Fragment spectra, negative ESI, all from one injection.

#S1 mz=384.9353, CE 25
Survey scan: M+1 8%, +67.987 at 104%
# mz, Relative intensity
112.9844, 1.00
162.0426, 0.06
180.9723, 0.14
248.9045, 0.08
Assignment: Probably not a sample metabolite as such: salt cluster ion, C6O6F9Na2-. It comes off at 397 s.

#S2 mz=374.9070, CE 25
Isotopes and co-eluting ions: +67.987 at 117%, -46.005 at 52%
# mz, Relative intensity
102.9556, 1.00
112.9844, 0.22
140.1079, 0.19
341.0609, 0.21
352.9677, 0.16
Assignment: Reads as inorganic or metal-containing ion. It comes off at 408 s.

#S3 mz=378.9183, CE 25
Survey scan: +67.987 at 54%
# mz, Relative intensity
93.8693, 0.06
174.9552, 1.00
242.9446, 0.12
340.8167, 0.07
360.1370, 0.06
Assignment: Reads as inorganic or metal-containing ion. It comes off at 398 s.

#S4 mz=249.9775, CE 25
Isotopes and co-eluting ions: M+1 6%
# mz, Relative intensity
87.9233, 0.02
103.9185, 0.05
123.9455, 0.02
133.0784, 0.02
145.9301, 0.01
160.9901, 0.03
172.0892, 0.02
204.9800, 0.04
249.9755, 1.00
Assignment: Reads as inorganic or metal-containing ion. It comes off at 411 s.

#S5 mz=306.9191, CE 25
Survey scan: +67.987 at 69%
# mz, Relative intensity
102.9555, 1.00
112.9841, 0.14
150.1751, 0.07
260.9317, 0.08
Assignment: Reads as inorganic or metal-containing ion. It comes off at 405 s.

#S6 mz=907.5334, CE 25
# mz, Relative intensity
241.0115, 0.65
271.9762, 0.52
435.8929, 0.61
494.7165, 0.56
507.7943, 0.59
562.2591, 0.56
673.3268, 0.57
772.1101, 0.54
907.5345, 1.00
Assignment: Ion formula C49H80O13P-; adduct and structure open. A better scan would help confirm this. It comes off at 400 s.

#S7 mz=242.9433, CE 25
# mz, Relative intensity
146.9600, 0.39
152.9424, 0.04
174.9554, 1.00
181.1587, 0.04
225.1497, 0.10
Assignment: Reads as inorganic or metal-containing ion. A better scan would help confirm this. The spectrum may be mixed. It comes off at 410 s.

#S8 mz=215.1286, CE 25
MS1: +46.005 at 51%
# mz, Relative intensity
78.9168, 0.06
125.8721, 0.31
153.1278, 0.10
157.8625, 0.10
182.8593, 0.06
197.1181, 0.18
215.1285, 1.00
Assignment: Likely formula C11H20O4 ([M-H]-, ion C11H19O4-). It comes off at 398 s.

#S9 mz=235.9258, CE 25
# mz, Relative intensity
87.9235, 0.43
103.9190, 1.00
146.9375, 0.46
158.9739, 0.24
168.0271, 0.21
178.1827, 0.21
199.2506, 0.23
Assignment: Reads as inorganic or metal-containing ion. It comes off at 398 s.

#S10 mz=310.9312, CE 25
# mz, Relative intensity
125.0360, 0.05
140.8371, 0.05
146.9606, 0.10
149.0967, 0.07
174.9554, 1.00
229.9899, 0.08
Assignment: Reads as inorganic or metal-containing ion. The spectrum may be mixed. It comes off at 408 s.

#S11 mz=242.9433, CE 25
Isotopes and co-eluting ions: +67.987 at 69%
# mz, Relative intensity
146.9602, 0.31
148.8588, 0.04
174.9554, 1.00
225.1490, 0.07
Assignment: Reads as inorganic or metal-containing ion. A better scan would help confirm this. It comes off at 402 s.

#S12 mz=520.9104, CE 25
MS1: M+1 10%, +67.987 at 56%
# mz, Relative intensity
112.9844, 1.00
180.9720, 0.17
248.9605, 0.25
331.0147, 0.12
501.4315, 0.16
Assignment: Reads as inorganic or metal-containing ion. It comes off at 398 s.

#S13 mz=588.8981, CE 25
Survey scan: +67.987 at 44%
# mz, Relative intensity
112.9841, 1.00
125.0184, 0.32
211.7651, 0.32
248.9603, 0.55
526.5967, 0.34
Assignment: Reads as inorganic or metal-containing ion. It comes off at 399 s.

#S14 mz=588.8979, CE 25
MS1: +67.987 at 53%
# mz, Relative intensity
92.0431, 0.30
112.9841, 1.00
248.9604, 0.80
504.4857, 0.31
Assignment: Reads as inorganic or metal-containing ion. It comes off at 408 s.

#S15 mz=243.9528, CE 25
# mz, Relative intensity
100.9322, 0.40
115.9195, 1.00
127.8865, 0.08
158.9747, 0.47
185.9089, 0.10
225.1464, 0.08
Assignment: Reads as inorganic or metal-containing ion. It comes off at 410 s.

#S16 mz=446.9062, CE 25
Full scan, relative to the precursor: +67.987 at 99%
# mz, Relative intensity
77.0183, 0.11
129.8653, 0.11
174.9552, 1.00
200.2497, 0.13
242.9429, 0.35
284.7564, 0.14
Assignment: Reads as inorganic or metal-containing ion. It comes off at 397 s.

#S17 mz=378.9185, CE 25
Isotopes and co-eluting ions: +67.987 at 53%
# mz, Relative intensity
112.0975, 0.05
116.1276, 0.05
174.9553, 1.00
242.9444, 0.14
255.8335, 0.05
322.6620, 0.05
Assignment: Reads as inorganic or metal-containing ion. It comes off at 405 s.

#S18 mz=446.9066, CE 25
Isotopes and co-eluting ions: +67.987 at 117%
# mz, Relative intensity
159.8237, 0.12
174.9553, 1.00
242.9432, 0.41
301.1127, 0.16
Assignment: Reads as inorganic or metal-containing ion. It comes off at 405 s.

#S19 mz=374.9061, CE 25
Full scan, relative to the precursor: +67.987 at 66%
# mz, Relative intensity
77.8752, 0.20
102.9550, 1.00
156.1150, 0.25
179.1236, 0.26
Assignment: Probably not a sample metabolite as such: salt cluster ion, C5H5O10ClNa5-. A better scan would help confirm this. It comes off at 396 s.

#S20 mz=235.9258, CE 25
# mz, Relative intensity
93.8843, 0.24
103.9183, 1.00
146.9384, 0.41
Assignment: Reads as inorganic or metal-containing ion. A better scan would help confirm this. It comes off at 406 s.

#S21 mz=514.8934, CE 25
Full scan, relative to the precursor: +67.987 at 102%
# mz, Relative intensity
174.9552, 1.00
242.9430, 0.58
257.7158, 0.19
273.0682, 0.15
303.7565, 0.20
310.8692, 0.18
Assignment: Reads as inorganic or metal-containing ion. A better scan would help confirm this. It comes off at 406 s.

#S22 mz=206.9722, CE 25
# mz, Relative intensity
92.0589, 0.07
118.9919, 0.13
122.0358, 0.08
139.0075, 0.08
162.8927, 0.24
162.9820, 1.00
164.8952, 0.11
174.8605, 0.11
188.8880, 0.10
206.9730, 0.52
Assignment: Reads as inorganic or metal-containing ion. It comes off at 403 s.

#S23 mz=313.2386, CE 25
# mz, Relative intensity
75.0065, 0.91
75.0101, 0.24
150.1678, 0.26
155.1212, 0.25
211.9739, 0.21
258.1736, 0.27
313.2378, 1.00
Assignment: Best ion formula, uncertain: C18H33O4-. Much of the strong signal is not assigned to this ion. It comes off at 405 s.

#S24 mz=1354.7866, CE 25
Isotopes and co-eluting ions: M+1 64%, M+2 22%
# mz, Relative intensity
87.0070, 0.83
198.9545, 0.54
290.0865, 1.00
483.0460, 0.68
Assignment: Best ion formula, uncertain: C65H116N3O26-. It comes off at 401 s.

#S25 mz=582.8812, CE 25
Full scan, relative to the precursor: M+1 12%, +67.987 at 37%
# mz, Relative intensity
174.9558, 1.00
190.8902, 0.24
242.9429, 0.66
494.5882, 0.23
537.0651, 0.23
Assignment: Reads as inorganic or metal-containing ion. It comes off at 406 s.

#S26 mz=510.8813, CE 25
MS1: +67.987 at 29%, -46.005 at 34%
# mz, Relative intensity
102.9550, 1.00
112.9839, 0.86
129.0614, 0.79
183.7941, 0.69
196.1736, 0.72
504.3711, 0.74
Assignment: Reads as inorganic or metal-containing ion. A better scan would help confirm this. It comes off at 399 s.

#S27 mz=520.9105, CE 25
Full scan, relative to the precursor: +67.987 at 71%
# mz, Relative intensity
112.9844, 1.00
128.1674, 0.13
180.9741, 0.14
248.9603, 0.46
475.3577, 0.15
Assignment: Reads as inorganic or metal-containing ion. It comes off at 406 s.

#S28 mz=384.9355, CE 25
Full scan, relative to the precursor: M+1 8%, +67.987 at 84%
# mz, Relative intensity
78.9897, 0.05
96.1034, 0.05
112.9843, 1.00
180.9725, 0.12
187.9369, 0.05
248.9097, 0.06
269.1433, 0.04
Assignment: Probably not a sample metabolite as such: salt cluster ion, C6O6F9Na2-. It comes off at 404 s.

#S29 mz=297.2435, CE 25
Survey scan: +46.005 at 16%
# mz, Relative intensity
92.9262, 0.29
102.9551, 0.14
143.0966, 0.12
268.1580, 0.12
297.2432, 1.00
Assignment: Best ion formula, uncertain: C18H33O3-. It comes off at 408 s.

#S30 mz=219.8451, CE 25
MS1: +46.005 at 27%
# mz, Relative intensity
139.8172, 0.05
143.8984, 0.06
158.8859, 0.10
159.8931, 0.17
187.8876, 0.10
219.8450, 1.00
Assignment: Reads as inorganic or metal-containing ion. It comes off at 398 s.

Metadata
Source: Homo sapiens
Acquired on: Thermo Q Exactive Orbitrap
Extract: methanol-chloroform lipid extraction
Method: negative ion mode
Genotype: STBD1 knockdown (shSTBD1)
Strain: RCC4
Material: renal cancer cells
Medium: DMEM with 10% fetal bovine serum
Dataset: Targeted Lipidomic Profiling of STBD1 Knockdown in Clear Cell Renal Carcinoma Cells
